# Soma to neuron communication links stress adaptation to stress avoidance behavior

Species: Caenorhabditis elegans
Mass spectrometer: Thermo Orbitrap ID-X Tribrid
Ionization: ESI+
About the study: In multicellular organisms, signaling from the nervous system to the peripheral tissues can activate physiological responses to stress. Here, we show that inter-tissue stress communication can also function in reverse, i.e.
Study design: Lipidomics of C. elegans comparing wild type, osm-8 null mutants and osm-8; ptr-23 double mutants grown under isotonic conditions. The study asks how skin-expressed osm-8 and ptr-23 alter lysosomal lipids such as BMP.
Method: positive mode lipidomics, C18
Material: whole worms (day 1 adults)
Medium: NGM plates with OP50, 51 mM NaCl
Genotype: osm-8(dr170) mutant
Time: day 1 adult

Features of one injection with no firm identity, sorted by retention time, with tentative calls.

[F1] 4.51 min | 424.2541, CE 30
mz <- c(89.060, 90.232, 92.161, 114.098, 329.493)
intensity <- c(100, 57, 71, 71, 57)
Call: Tentative composition C19H38NO9+. Another ion of the same compound would help confirm this. Much of the strong signal is not assigned to this ion. The spectrum may be mixed.

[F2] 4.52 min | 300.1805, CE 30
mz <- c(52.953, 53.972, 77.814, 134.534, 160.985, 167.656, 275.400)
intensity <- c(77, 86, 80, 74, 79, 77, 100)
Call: Tentative composition C15H26NO5+. This scan alone may not settle the call. Much of the strong signal is not assigned to this ion.

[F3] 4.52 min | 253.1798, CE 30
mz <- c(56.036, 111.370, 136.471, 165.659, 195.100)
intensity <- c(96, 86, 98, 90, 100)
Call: Tentative composition C15H25O3+. This scan alone may not settle the call. Much of the strong signal is not assigned to this ion. The spectrum may be mixed.

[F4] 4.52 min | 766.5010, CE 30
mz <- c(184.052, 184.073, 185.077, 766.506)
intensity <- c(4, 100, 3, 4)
ion <- c(NA, "C5H15NO4P+", NA, "C42H73NO9P+ precursor")
Call: Tentatively the lipid PC 34:6;O (C42H72NO9P, [M+H]+). Confidence 0.64.

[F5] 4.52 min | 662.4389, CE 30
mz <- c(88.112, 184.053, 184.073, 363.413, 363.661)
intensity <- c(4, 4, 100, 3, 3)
ion <- c(NA, NA, "C5H15NO4P+", NA, NA)
Call: Likely the lipid PS 28:0 (C34H66NO10P, [M+H-H2O]+). Confidence 0.72.

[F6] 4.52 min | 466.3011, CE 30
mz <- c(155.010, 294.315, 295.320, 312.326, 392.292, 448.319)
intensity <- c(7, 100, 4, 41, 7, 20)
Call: Ranked ion formulas (unconfirmed): C22H44NO9+ (44% of fragment height). The spectrum may be mixed.

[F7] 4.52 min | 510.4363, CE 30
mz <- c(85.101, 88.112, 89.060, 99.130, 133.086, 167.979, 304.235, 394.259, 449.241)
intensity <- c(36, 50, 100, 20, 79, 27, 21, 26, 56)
ion <- c("C6H13+", NA, NA, NA, NA, NA, NA, NA, NA)
Call: Tentative composition C27H60NO7+. Confidence 0.62. The spectrum may be mixed.

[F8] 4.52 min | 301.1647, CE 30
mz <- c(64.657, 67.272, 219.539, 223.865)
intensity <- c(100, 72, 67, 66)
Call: Tentative composition C15H25O6+. Another ion of the same compound would help confirm this. Much of the strong signal is not assigned to this ion.

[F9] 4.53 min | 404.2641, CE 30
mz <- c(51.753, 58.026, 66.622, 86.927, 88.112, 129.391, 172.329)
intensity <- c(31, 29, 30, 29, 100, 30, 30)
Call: Tentative composition C20H38NO7+. This scan alone may not settle the call. Much of the strong signal is not assigned to this ion.

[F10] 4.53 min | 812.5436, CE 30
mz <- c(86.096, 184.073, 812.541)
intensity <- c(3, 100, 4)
ion <- c(NA, "C5H15NO4P+", "C44H79NO10P+ precursor")
Call: Tentative composition C44H79NO10P+. Confidence 0.70.

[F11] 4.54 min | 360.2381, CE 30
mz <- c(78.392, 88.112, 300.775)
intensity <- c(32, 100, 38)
ion <- c(NA, "C5H14N+", NA)
Call: Tentative composition C18H34NO6+. This scan alone may not settle the call. Confidence 0.86. The spectrum may be mixed.

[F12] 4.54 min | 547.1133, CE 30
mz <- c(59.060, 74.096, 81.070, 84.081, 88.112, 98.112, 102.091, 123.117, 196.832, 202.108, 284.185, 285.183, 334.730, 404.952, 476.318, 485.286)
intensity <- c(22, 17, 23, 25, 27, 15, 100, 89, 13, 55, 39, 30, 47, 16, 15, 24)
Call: Fragments with one fitting formula: 123.117 C9H15+, 102.091 C5H12NO+, 88.112 C5H14N+, 84.081 C5H10N+, 81.070 C6H9+, 74.096 C4H12N+, 59.060 C2H7N2+. Possible markers: 84.081 (lysine or pipecolate immonium). The spectrum may be mixed.

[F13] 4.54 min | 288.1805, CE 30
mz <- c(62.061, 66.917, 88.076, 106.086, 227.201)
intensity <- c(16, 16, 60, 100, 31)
ion <- c("C2H8NO+", NA, "C4H10NO+", "C4H12NO2+", NA)
Call: Composition C14H26NO5+; not identified further. This scan alone may not settle the call. Confidence 0.95. The spectrum may be mixed.
Ranked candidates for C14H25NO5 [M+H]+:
28% O=C(O)CC1(CC(=O)N(CCO)CCO)CCCCC1
72% something else

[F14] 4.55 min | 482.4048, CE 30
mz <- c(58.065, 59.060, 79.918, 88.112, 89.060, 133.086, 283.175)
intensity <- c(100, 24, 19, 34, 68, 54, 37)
ion <- c(NA, NA, NA, NA, NA, NA, "C12H27O7+")
Call: Tentative composition C25H56NO7+. Confidence 0.76. The spectrum may be mixed.

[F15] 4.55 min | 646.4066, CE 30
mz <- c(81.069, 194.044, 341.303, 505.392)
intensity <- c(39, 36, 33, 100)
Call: Tentative composition C33H61NO9P+. This scan alone may not settle the call.

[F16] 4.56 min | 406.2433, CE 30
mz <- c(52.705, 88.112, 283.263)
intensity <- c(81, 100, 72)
ion <- c(NA, "C5H14N+", NA)
Call: Tentative composition C19H36NO8+. This scan alone may not settle the call. Confidence 0.88.

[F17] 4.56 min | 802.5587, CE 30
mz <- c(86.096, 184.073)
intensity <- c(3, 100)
ion <- c(NA, "C5H15NO4P+")
Call: Tentative composition C43H81NO10P+.

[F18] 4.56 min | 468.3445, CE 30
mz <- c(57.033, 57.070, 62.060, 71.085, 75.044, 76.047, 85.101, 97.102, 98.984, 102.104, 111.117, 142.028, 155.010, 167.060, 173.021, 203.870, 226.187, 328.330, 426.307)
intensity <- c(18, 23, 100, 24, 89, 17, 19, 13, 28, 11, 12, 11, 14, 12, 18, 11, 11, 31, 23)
ion <- c("C3H5O+", "C4H9+", "C2H8NO+", "C5H11+", "C3H7O2+", NA, "C6H13+", "C7H13+", "H4O4P+", NA, "C8H15+", NA, "C3H8O5P+", NA, "C3H10O6P+", NA, NA, NA, NA)
Call: C23H51NO6P+; most likely C23H50NO6P as [M+H]+. No structure assigned. Confidence 0.98.

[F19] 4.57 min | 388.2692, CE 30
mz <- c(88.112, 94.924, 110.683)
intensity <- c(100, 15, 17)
ion <- c("C5H14N+", NA, NA)
Call: Tentative composition C20H38NO6+. This scan alone may not settle the call. Confidence 0.89. The spectrum may be mixed.
